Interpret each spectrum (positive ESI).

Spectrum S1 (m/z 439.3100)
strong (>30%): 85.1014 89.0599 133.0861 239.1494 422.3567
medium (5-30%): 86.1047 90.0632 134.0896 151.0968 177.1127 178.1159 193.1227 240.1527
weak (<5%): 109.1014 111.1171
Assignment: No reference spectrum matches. No confident formula. Small ions: 151.0968 C6H15O4+, 133.0861 C6H13O3+, 89.0599 C4H9O2+, 85.1014 C6H13+. Commonly read as 133.0861 (polyethylene glycol unit), 89.0599 (polyethylene glycol unit), though other structures fit. Eluted at 10.8 min.

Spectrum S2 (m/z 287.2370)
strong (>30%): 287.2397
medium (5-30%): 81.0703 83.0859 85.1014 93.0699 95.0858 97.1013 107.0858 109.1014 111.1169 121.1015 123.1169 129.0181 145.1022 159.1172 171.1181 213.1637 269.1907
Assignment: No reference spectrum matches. Formula candidates: C20H31O+ 0.93. Under C20H31O+: assigned ions: 213.1637 C16H21+, 159.1172 C12H15+, 145.1022 C11H13+, 123.1169 C9H15+, 121.1015 C9H13+, 111.1169 C8H15+, 109.1014 C8H13+, 107.0858 C8H11+, 97.1013 C7H13+, 95.0858 C7H11+, 93.0699 C7H9+, 85.1014 C6H13+, 83.0859 C6H11+, 81.0703 C6H9+. Eluted at 10.8 min.

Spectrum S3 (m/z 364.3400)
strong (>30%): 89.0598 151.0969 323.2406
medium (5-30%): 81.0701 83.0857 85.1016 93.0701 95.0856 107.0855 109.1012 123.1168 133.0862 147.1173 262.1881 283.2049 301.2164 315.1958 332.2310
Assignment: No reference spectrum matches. No confident formula. Small ions: 151.0969 C6H15O4+, 147.1173 C11H15+, 133.0862 C6H13O3+, 123.1168 C9H15+, 109.1012 C8H13+, 107.0855 C8H11+, 95.0856 C7H11+, 93.0701 C7H9+, 89.0598 C4H9O2+, 85.1016 C6H13+, 83.0857 C6H11+, 81.0701 C6H9+. Commonly read as 89.0598 (polyethylene glycol unit), though other structures fit. Eluted at 10.9 min.

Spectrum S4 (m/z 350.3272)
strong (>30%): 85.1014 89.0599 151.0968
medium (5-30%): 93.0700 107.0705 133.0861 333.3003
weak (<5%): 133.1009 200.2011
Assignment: Tentatively 2-[2-(2-tridecoxyethoxy)ethoxy]ethanol, CCCCCCCCCCCCCOCCOCCOCCO or a related isomer (C19H40O4, [M+NH4]+). Eluted at 10.9 min.
Assigned peaks: 333.3003 = C19H41O4+; 151.0968 = C6H15O4+; 133.1009 = C10H13+; 107.0705 = C4H11O3+; 93.0700 = C7H9+; 85.1014 = C6H13+
Candidates for C19H40O4 [M+NH4]+, with the chance of each: 2-[2-(2-tridecoxyethoxy)ethoxy]ethanol, CCCCCCCCCCCCCOCCOCCOCCO, p=0.57; something else, p=0.43

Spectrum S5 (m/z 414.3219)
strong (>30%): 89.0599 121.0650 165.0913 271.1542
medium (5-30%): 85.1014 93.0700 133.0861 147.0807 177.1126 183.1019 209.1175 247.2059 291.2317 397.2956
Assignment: C23H44NO5+; most likely C23H40O5 as [M+NH4]+. No structure assigned. Eluted at 10.7 min.
Assigned peaks: 397.2956 = C23H41O5+; 271.1542 = C14H23O5+; 209.1175 = C12H17O3+; 183.1019 = C10H15O3+; 165.0913 = C10H13O2+; 147.0807 = C10H11O+; 121.0650 = C8H9O+; 93.0700 = C7H9+; 85.1014 = C6H13+
Candidates for C23H40O5 [M+NH4]+, with the chance of each: CCCCCCC(C)(C)c1ccc(OCCOCCOCCOCCO)cc1, p=0.30; something else, p=0.70

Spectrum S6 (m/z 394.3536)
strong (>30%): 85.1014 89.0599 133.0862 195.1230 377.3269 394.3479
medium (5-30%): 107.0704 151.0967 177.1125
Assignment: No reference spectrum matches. No confident formula. Losses from the precursor: NH3 to 377.3269. Small ions: 151.0967 C6H15O4+, 133.0862 C6H13O3+, 107.0704 C4H11O3+, 89.0599 C4H9O2+, 85.1014 C6H13+. Commonly read as 133.0862 (polyethylene glycol unit), 89.0599 (polyethylene glycol unit), though other structures fit. Eluted at 10.9 min.

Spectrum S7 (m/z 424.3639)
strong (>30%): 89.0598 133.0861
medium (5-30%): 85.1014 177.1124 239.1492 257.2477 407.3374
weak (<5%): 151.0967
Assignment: [M+NH4]+ of C22H46O6; probably Laureth-5, CCCCCCCCCCCCOCCOCCOCCOCCOCCO or a near isomer. Eluted at 10.9 min.
Assigned peaks: 407.3374 = C22H47O6+; 239.1492 = C10H23O6+; 151.0967 = C6H15O4+; 85.1014 = C6H13+
Candidates for C22H46O6 [M+NH4]+, with the chance of each: Laureth-5, CCCCCCCCCCCCOCCOCCOCCOCCOCCO, p=0.82; something else, p=0.18

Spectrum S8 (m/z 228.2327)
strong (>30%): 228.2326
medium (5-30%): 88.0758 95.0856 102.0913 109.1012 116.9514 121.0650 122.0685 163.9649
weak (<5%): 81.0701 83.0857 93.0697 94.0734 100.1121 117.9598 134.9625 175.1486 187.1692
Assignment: Best ion formula, uncertain: C14H30NO+. A better scan would help confirm this. Eluted at 10.7 min.

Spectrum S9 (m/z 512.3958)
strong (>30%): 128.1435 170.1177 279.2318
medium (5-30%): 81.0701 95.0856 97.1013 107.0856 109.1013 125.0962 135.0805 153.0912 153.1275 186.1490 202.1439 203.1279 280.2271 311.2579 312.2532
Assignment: C29H54NO6+; most likely C29H53NO6 as [M+H]+. No structure assigned. Eluted at 10.8 min.
Assigned peaks: 312.2532 = C18H34NO3+; 311.2579 = C19H35O3+; 280.2271 = C17H30NO2+; 279.2318 = C18H31O2+; 203.1279 = C10H19O4+; 202.1439 = C10H20NO3+; 186.1490 = C10H20NO2+; 170.1177 = C9H16NO2+; 153.1275 = C10H17O+; 153.0912 = C9H13O2+; 135.0805 = C9H11O+; 128.1435 = C8H18N+; 125.0962 = C8H13O+; 109.1013 = C8H13+; 107.0856 = C8H11+; 97.1013 = C7H13+; 95.0856 = C7H11+; 81.0701 = C6H9+

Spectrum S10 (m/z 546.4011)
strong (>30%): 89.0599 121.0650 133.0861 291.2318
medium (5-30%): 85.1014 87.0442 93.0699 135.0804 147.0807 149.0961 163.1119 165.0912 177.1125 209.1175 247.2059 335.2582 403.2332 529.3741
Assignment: Tentatively CCCCCCCCCc1ccc(OCCOCCOCCOCCOCCOCCOCCO)cc1 or a related isomer (C29H52O8, [M+NH4]+). Likely class: Benzene and substituted derivatives. Eluted at 10.7 min.
Assigned peaks: 529.3741 = C29H53O8+; 403.2332 = C20H35O8+; 291.2318 = C19H31O2+; 247.2059 = C17H27O+; 209.1175 = C12H17O3+; 165.0912 = C10H13O2+; 163.1119 = C11H15O+; 149.0961 = C10H13O+; 147.0807 = C10H11O+; 135.0804 = C9H11O+; 121.0650 = C8H9O+; 93.0699 = C7H9+; 87.0442 = C4H7O2+; 85.1014 = C6H13+
Candidates for C29H52O8 [M+NH4]+, with the chance of each: CCCCCCCCCc1ccc(OCCOCCOCCOCCOCCOCCOCCO)cc1, p=0.22; CCCCCCC(C)(C)c1ccc(OCCOCCOCCOCCOCCOCCOCCO)cc1, p=0.18; something else, p=0.60

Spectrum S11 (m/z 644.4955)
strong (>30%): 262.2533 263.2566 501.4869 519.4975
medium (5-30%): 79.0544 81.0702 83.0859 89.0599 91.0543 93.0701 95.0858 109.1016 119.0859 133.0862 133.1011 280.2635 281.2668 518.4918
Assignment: Best ion formula, uncertain: C32H70NO11+. A better scan would help confirm this. Eluted at 10.8 min.
Assigned peaks: 501.4869 = C31H65O4+; 280.2635 = C18H34NO+; 262.2533 = C18H32N+; 133.1011 = C10H13+; 133.0862 = C6H13O3+; 119.0859 = C9H11+; 109.1016 = C8H13+; 95.0858 = C7H11+; 93.0701 = C7H9+; 91.0543 = C7H7+; 89.0599 = C4H9O2+; 83.0859 = C6H11+; 81.0702 = C6H9+; 79.0544 = C6H7+

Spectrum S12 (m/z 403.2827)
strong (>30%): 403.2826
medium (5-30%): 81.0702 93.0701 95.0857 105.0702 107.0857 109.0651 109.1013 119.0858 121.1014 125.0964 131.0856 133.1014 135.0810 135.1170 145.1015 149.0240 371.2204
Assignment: C23H40NaO4+; most likely C23H40O4 as [M+Na]+. No structure assigned. Another ion of the same compound would help confirm this. Eluted at 10.7 min.
Assigned peaks: 403.2826 = C23H40NaO4+ precursor; 145.1015 = C11H13+; 135.1170 = C10H15+; 135.0810 = C9H11O+; 133.1014 = C10H13+; 131.0856 = C10H11+; 125.0964 = C8H13O+; 121.1014 = C9H13+; 119.0858 = C9H11+; 109.1013 = C8H13+; 109.0651 = C7H9O+; 107.0857 = C8H11+; 105.0702 = C8H9+; 95.0857 = C7H11+; 93.0701 = C7H9+; 81.0702 = C6H9+

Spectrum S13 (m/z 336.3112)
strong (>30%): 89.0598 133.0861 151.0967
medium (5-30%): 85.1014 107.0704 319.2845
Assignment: [M+NH4]+ of C18H38O4; probably Triethylene Glycol Monododecyl Ether, CCCCCCCCCCCCOCCOCCOCCO or a near isomer. Eluted at 10.9 min.
Assigned peaks: 319.2845 = C18H39O4+; 151.0967 = C6H15O4+; 107.0704 = C4H11O3+; 85.1014 = C6H13+
Candidates for C18H38O4 [M+NH4]+, with the chance of each: Triethylene Glycol Monododecyl Ether, CCCCCCCCCCCCOCCOCCOCCO, p=0.72; 2-[2-[2-(10-methylundecoxy)ethoxy]ethoxy]ethanol, CC(C)CCCCCCCCCOCCOCCOCCO, p=0.06; 2-[2-[2-(3-methylundecoxy)ethoxy]ethoxy]ethanol, CCCCCCCCC(C)CCOCCOCCOCCO, p=0.05; 2-[2-[2-(9-methylundecoxy)ethoxy]ethoxy]ethanol, CCC(C)CCCCCCCCOCCOCCOCCO, p=0.04; 2-[2-[2-(5-methylundecoxy)ethoxy]ethoxy]ethanol, CCCCCCC(C)CCCCOCCOCCOCCO, p=0.03; something else, p=0.10

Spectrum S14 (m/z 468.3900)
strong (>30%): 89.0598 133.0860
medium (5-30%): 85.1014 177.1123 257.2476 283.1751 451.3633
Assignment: C24H54NO7+; most likely C24H50O7 as [M+NH4]+. No structure assigned. Eluted at 10.9 min.
Assigned peaks: 451.3633 = C24H51O7+; 283.1751 = C12H27O7+; 257.2476 = C16H33O2+; 85.1014 = C6H13+
Candidates for C24H50O7 [M+NH4]+, with the chance of each: Hexaethylene glycol monododecyl ether, CCCCCCCCCCCCOCCOCCOCCOCCOCCOCCO, p=0.38; CCCCCCCCCCC(C)OCCOCCOCCOCCOCCOCCO (in silico), p=0.05; something else, p=0.57

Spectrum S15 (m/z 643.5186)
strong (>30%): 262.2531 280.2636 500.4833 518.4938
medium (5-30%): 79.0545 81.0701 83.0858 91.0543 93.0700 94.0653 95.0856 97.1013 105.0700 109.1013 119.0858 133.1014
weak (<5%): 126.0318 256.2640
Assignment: C36H72N2O5P+; most likely C36H71N2O5P as [M+H]+. No structure assigned. Eluted at 10.7 min.
Assigned peaks: 518.4938 = C34H64NO2+; 500.4833 = C34H62NO+; 280.2636 = C18H34NO+; 262.2531 = C18H32N+; 256.2640 = C16H34NO+; 133.1014 = C10H13+; 126.0318 = C2H9NO3P+; 119.0858 = C9H11+; 109.1013 = C8H13+; 105.0700 = C8H9+; 97.1013 = C7H13+; 95.0856 = C7H11+; 94.0653 = C6H8N+; 93.0700 = C7H9+; 91.0543 = C7H7+; 83.0858 = C6H11+; 81.0701 = C6H9+; 79.0545 = C6H7+
Candidates for C36H71N2O5P [M+H]+, with the chance of each: CCCCCCCCCC=CCCC=CC(O)C(COP(=O)(O)CCN)NC(=O)CCCCCCCCCCCCCCC, p=0.46; something else, p=0.54

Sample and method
Source given for the study: environmental samples
Mass spectrometer: Q Exactive
Study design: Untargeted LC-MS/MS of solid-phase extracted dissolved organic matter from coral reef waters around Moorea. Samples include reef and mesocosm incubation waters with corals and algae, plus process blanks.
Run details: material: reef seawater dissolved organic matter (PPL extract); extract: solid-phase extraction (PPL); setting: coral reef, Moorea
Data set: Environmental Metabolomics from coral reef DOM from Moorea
